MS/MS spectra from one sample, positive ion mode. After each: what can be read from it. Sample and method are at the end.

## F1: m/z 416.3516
416.3513 100 precursor
180.1012 42
161.1312 34 C12H17+
273.2189 31 C19H29O+
216.1050 25
255.2089 23 C19H27+
398.3376 23 C27H44NO+
168.1008 17 C9H14NO2+
109.1009 14 C8H13+
145.1008 12 C11H13+
170.0978 12
399.3438 12
166.0841 11
159.1163 11 C12H15+
121.1023 10 C9H13+
295.1429 10
231.1245 10
171.1126 9
220.2026 9
126.0902 9 C7H12NO+
217.1081 8
205.1213 8 C13H17O2+
Call: Tentatively Tomatidine, CC1CCC2(NC1)OC1CC3C4CCC5CC(O)CCC5(C)C4CCC3(C)C1C2C (C27H45NO2, [M+H]+). Class: Steroids and steroid derivatives. It comes off at 6.8 min.
Possible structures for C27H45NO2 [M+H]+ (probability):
  Tomatidine, CC1CCC2(NC1)OC1CC3C4CCC5CC(O)CCC5(C)C4CCC3(C)C1C2C: 56%
  Teinemine, CC1CCC(C(C)C2C(O)CC3C4CC=C5CC(O)CCC5(C)C4CCC32C)NC1: 7%
  something else: 37%

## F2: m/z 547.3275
422.2433 100
255.1490 42 C16H19N2O+
547.3263 27 precursor
423.2472 26
424.2473 7
180.1008 7
256.1518 6
271.1442 4 C16H19N2O2+
362.2235 4
257.1570 3
243.1471 2
545.3374 2
126.0906 2
Call: Ion C32H43N4O4+, likely [M+H]+ of C32H42N4O4; structure open. Class: Tetrapyrroles and derivatives. It comes off at 6.9 min.

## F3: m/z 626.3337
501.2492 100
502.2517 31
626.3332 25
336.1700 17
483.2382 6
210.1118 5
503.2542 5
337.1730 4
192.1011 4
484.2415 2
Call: Ranked ion formulas (unconfirmed): C35H48NO9+, score 0.15. It comes off at 6.9 min.

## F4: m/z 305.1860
180.1011 100
138.0898 23 C8H12NO+
121.0878 22
120.0828 20
181.1045 12
135.1075 9
149.0965 8 C10H13O+
162.0922 6 C10H12NO+
224.0541 6
182.1179 6 C10H16NO2+
153.8016 6
182.1224 6
268.1261 6
144.0920 5
161.8063 5
133.1187 5
272.1543 5
149.0710 5 C8H9N2O+
275.0905 5
133.0912 5
138.0625 5
164.8981 5
Call: Ion C17H25N2O3+, likely [M+H]+ of C17H24N2O3; structure open. A better scan would help confirm this. It comes off at 7.0 min.

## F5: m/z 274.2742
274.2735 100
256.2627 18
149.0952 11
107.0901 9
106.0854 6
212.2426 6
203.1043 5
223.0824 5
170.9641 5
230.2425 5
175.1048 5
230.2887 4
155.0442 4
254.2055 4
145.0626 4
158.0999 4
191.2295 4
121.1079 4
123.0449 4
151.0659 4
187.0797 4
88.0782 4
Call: Tentative composition C16H36NO2+. It comes off at 7.1 min.

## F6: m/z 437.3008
144.0805 100 C10H10N+
204.1742 48 C14H22N+
267.2063 46 C15H27N2O2+
276.1960 34 C17H26NO2+
339.2275 24 C18H31N2O4+
145.0835 16
205.1771 12
194.1171 11 C11H16NO2+
437.3007 10 precursor
168.1005 9 C9H14NO2+
180.1004 7
275.2125 7 C17H27N2O+
419.2886 6 C24H39N2O4+
222.1847 6 C14H24NO+
268.2079 5
321.2163 5 C18H29N2O3+
258.1865 5 C17H24NO+
125.0960 4 C8H13O+
134.0967 4 C9H12N+
169.1004 4 C13H13+
143.0739 4
195.1276 4
Call: Ion C24H41N2O5+, likely [M+H]+ of C24H40N2O5; structure open. It comes off at 7.1 min.

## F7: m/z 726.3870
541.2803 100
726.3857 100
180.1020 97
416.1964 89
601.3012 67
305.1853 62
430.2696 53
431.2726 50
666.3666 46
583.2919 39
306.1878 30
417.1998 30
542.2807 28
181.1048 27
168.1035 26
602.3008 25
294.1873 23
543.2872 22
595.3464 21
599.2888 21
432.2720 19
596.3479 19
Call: Precursor loses C2H4O2 to 666.3666. Ranked ion formulas (unconfirmed): C37H60NO11S+, score 0.13. It comes off at 7.2 min.

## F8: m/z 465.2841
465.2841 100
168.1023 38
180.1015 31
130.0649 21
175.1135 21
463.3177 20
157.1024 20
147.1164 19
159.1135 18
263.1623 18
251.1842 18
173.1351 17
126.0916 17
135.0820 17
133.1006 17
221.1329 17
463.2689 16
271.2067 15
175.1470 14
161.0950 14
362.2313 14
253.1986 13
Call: Tentative composition C26H41O7+. A better scan would help confirm this. It comes off at 7.2 min.

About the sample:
Listed for the study as a whole: Homo sapiens, Rattus norvegicus
MS platform: maXis
Preparation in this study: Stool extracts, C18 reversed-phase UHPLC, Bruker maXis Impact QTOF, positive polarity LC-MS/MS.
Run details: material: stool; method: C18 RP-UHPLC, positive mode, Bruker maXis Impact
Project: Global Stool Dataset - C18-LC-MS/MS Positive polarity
